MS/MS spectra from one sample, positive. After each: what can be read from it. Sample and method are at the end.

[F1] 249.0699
117.0247 (73), 171.0554 (44, C10H7N2O+ loss of C2H6OS), 172.0392 (34, C10H6NO2+ loss of C2H7NS), 231.0587 (100, C12H11N2OS+ loss of H2O), 249.0691 (83, C12H13N2O2S+ (precursor))
Result: C12H13N2O2S+; most likely C12H12N2O2S as [M+H]+. No structure assigned. (p = 0.81). Retention time: 854 s.

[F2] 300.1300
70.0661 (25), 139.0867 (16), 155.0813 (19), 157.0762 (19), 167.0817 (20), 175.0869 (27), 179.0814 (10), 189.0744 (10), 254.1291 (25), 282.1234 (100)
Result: Small ions: 70.0661 C4H8N+. Often a marker: 70.0661 (proline immonium); isomers are possible. Retention time: 866 s.

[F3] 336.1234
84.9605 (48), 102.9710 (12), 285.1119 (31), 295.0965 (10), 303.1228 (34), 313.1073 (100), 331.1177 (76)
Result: Probably not a sample metabolite as such: calcium adduct ion, CaC14H22N3O4+. (p = 0.66). Retention time: 861 s.

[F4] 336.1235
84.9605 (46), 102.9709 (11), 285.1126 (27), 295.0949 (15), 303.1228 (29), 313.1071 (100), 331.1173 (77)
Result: Probably not a sample metabolite as such: calcium adduct ion, CaC14H22N3O4+. (p = 0.66). Retention time: 857 s.

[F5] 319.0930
107.0497 (99, C7H7O+), 138.0187 (14, C6H4NO3+), 165.0548 (11, C9H9O3+), 178.0145 (16), 196.0242 (100, C8H6NO5+), 238.0485 (27, C11H10O6+•), 256.0600 (43, C14H10NO4+ loss of CH5NO2), 274.0713 (98, C14H12NO5+ loss of CH3NO), 284.0560 (28, C15H10NO5+ loss of H2O + NH3), 302.0661 (32, C15H12NO6+ loss of NH3)
Result: C15H15N2O6+; most likely C15H14N2O6 as [M+H]+. No structure assigned. (p = 0.87). Retention time: 857 s.

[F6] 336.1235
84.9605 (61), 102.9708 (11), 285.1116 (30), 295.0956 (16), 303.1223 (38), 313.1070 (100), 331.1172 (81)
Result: Probably not a sample metabolite as such: calcium adduct ion, CaC14H22N3O4+. (p = 0.66). Retention time: 863 s.

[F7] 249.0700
88.0224 (4, C3H6NS+), 117.0247 (66), 171.0554 (40, C10H7N2O+ loss of C2H6OS), 172.0392 (29, C10H6NO2+ loss of C2H7NS), 231.0586 (100, C12H11N2OS+ loss of H2O), 249.0695 (72, C12H13N2O2S+ (precursor))
Result: C12H13N2O2S+; most likely C12H12N2O2S as [M+H]+. No structure assigned. (p = 0.81). Retention time: 851 s.

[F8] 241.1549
70.0660 (12, C4H8N+), 83.0498 (7, C5H7O+), 116.1074 (100, C6H14NO+), 152.1067 (9, C9H14NO+ loss of C3H7NO2), 180.1022 (6, C10H14NO2+ loss of C2H7NO), 195.1493 (12, C11H19N2O+ loss of CH2O2), 213.1597 (9, C11H21N2O2+ loss of CO), 223.1441 (45, C12H19N2O2+ loss of H2O), 241.1547 (85, C12H21N2O3+ (precursor))
Result: C12H21N2O3+; most likely C12H20N2O3 as [M+H]+. No structure assigned. Likely class: Carboxylic acids and derivatives. (p = 0.89). Retention time: 861 s.

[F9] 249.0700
117.0248 (67), 171.0554 (52, C10H7N2O+ loss of C2H6OS), 172.0393 (37, C10H6NO2+ loss of C2H7NS), 231.0586 (100, C12H11N2OS+ loss of H2O), 249.0691 (71, C12H13N2O2S+ (precursor))
Result: C12H13N2O2S+; most likely C12H12N2O2S as [M+H]+. No structure assigned. (p = 0.81). Retention time: 849 s.

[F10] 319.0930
107.0497 (94, C7H7O+), 138.0192 (14, C6H4NO3+), 165.0556 (12, C9H9O3+), 178.0146 (14), 196.0244 (100, C8H6NO5+), 238.0501 (30, C14H8NO3+ loss of CH7NO3), 256.0602 (42, C14H10NO4+ loss of CH5NO2), 274.0709 (97, C14H12NO5+ loss of CH3NO), 284.0549 (23, C15H10NO5+ loss of H2O + NH3), 302.0664 (52, C15H12NO6+ loss of NH3)
Result: C15H15N2O6+; most likely C15H14N2O6 as [M+H]+. No structure assigned. (p = 0.87). Retention time: 858 s.

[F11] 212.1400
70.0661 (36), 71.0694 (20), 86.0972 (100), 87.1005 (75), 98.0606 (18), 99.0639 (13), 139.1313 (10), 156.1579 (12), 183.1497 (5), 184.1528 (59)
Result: Small ions: 98.0606 C5H8NO+, 86.0972 C5H12N+, 70.0661 C4H8N+. Often a marker: 86.0972 (leucine or isoleucine immonium), 70.0661 (proline immonium); isomers are possible. Retention time: 860 s.

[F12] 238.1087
86.0606 (6, C4H8NO+), 120.0811 (13, C8H10N+), 148.0756 (3, C9H10NO+ loss of C3H6O3), 154.0864 (3, C8H12NO2+ loss of C4H4O2), 166.0860 (6, C9H12NO2+ loss of C3H4O2), 178.0868 (2, C10H12NO2+ loss of C2H4O2), 180.0658 (12, C9H10NO3+ loss of C3H6O), 192.1020 (24, C11H14NO2+ loss of CH2O2), 220.0964 (9, C12H14NO3+ loss of H2O), 238.1072 (100, C12H16NO4+ (precursor))
Result: Tentatively N-lactoyl-phenylalanine, CC(O)C(=O)NC(Cc1ccccc1)C(=O)O or a related isomer (C12H15NO4, [M+H]+). (p = 0.64). Retention time: 836 s.
Ranked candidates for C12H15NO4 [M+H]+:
N-lactoyl-phenylalanine, CC(O)C(=O)NC(Cc1ccccc1)C(=O)O (30%)
3-hydroxypropionyl phenylalanine, O=C(CCO)NC(Cc1ccccc1)C(=O)O (6%)
N-acetyl-N-[2-(3,4-dihydroxyphenyl)ethyl]acetamide, CC(=O)N(CCc1ccc(O)c(O)c1)C(C)=O (4%)
none of these (60%)

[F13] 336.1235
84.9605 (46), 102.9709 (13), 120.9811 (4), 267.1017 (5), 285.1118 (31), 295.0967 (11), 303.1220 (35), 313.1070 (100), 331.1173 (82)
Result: Probably not a sample metabolite as such: calcium adduct ion, CaC14H22N3O4+. (p = 0.66). Retention time: 865 s.

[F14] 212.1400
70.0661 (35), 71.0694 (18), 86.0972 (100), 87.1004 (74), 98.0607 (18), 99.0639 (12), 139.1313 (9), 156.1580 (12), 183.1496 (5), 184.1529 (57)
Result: Small ions: 98.0607 C5H8NO+, 86.0972 C5H12N+, 70.0661 C4H8N+. Often a marker: 86.0972 (leucine or isoleucine immonium), 70.0661 (proline immonium); isomers are possible. Retention time: 857 s.

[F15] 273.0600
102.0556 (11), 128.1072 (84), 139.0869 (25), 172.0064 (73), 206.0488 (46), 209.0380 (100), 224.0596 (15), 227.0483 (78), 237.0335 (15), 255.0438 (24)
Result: Small ions: 102.0556 C4H8NO2+. Retention time: 835 s.

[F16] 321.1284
70.0660 (9, C4H8N+), 86.0609 (33, C4H8NO+), 116.0710 (65, C5H10NO2+), 136.0761 (12, C8H10NO+), 178.0868 (15, C10H12NO2+), 218.0638 (18, C12H12NOS+), 236.0739 (100, C12H14NO2S+ loss of C4H7NO), 257.0683 (4), 321.1269 (29, C16H21N2O3S+ (precursor))
Result: Best ion formula, uncertain: C16H21N2O3S+. (p = 0.50). Retention time: 834 s.

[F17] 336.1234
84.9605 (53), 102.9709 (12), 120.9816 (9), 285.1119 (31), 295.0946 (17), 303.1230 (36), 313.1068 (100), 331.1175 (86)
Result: Probably not a sample metabolite as such: calcium adduct ion, CaC14H22N3O4+. (p = 0.66). Retention time: 859 s.

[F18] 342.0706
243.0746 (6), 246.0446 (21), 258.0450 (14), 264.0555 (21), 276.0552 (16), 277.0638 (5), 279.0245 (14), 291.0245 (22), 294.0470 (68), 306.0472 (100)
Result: Mass differences fit 2 H2O to 306.0472. Retention time: 843 s.

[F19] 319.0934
107.0497 (97, C7H7O+), 138.0189 (19, C6H4NO3+), 165.0548 (13, C9H9O3+), 178.0143 (17), 196.0242 (87, C8H6NO5+), 238.0497 (30, C14H8NO3+ loss of CH7NO3), 256.0605 (44, C14H10NO4+ loss of CH5NO2), 274.0708 (100, C14H12NO5+ loss of CH3NO), 284.0551 (22, C15H10NO5+ loss of H2O + NH3), 302.0650 (43, C15H12NO6+ loss of NH3)
Result: C15H15N2O6+; most likely C15H14N2O6 as [M+H]+. No structure assigned. (p = 0.87). Retention time: 853 s.

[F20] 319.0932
107.0496 (100, C7H7O+), 138.0190 (15, C6H4NO3+), 165.0550 (13, C9H9O3+), 178.0135 (20), 196.0240 (85, C8H6NO5+), 238.0506 (25, C14H8NO3+ loss of CH7NO3), 256.0608 (41, C14H10NO4+ loss of CH5NO2), 274.0709 (93, C14H12NO5+ loss of CH3NO), 284.0551 (32, C15H10NO5+ loss of H2O + NH3), 302.0663 (47, C15H12NO6+ loss of NH3)
Result: C15H15N2O6+; most likely C15H14N2O6 as [M+H]+. No structure assigned. (p = 0.87). Retention time: 854 s.

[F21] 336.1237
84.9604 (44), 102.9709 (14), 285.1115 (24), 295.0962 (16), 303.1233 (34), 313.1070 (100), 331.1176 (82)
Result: Probably not a sample metabolite as such: calcium adduct ion, CaC14H22N3O4+. (p = 0.66). Retention time: 856 s.

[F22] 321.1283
70.0659 (10, C4H8N+), 86.0608 (22, C4H8NO+), 116.0710 (79, C5H10NO2+), 136.0760 (15, C8H10NO+), 178.0865 (12, C10H12NO2+), 206.0560 (8), 218.0640 (21, C12H12NOS+), 236.0738 (100, C12H14NO2S+ loss of C4H7NO), 257.0684 (9), 321.1254 (26, C16H21N2O3S+ (precursor))
Result: Best ion formula, uncertain: C16H21N2O3S+. (p = 0.50). Retention time: 838 s.

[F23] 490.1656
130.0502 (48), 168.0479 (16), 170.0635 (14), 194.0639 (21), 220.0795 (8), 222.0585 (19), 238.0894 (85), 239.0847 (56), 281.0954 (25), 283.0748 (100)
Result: Small ions: 130.0502 C5H8NO3+. Retention time: 867 s.

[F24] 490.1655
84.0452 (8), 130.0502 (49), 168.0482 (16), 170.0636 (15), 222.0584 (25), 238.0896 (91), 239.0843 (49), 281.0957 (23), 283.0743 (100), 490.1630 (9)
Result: Small ions: 130.0502 C5H8NO3+, 84.0452 C4H6NO+. Retention time: 866 s.

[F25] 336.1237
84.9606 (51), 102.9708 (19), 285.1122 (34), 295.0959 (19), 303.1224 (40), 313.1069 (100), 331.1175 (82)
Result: Probably not a sample metabolite as such: calcium adduct ion, CaC14H22N3O4+. (p = 0.66). Retention time: 866 s.

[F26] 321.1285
86.0608 (40, C4H8NO+), 116.0710 (28, C5H10NO2+), 136.0759 (8, C8H10NO+), 178.0858 (6, C10H12NO2+), 218.0635 (10, C12H12NOS+), 236.0738 (100, C12H14NO2S+ loss of C4H7NO), 321.1270 (35, C16H21N2O3S+ (precursor))
Result: Best ion formula, uncertain: C16H21N2O3S+. (p = 0.50). Retention time: 831 s.

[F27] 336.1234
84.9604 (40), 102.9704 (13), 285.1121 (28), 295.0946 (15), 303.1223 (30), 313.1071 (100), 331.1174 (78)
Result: Probably not a sample metabolite as such: calcium adduct ion, CaC14H22N3O4+. (p = 0.66). Retention time: 862 s.

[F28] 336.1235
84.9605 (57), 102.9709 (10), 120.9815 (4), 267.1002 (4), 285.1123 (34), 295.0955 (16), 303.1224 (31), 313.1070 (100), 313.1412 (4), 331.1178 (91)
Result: Probably not a sample metabolite as such: calcium adduct ion, CaC14H22N3O4+. (p = 0.66). Retention time: 858 s.

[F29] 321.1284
70.0661 (14, C4H8N+), 86.0608 (20, C4H8NO+), 116.0710 (82, C5H10NO2+), 136.0760 (16, C8H10NO+), 178.0861 (15, C10H12NO2+), 218.0629 (17, C12H12NOS+), 236.0740 (100, C12H14NO2S+ loss of C4H7NO), 321.1256 (33, C16H21N2O3S+ (precursor))
Result: Best ion formula, uncertain: C16H21N2O3S+. (p = 0.50). Retention time: 835 s.

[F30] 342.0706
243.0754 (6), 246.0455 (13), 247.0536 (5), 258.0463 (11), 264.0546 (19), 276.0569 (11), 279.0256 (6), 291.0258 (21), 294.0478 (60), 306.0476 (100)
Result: Mass differences fit 2 H2O to 306.0476. Candidate ion formulas, none certain: C17H10F2N3O3+, score 0.72. If right, neutral C17H9F2N3O3, [M+H]+. Retention time: 838 s.

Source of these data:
Organism or sample type: Streptomyces coelicolor
Mass spectrometer: Diones UltiMate 3000
Preparation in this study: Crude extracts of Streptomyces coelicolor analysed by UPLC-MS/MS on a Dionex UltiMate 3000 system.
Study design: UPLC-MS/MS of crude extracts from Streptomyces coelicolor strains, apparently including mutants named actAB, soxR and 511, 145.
Data set: Streptomyces data August 2019
